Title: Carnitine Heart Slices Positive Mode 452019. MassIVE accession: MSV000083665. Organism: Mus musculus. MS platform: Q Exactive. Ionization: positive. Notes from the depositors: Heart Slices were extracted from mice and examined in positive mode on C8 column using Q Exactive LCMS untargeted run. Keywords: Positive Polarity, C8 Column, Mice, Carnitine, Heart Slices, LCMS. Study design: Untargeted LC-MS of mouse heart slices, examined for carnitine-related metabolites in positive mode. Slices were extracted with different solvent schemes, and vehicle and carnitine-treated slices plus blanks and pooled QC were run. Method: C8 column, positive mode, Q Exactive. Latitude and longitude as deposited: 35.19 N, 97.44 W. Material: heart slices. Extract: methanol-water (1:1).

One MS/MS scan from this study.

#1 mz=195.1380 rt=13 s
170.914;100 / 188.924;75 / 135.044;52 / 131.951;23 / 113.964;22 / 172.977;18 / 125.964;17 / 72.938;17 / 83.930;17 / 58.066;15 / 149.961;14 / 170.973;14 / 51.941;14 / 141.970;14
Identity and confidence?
Ion formula C12H19O2+; adduct and structure open. This scan alone may not settle the call. Some main peaks are unassigned, so the spectrum may be mixed.
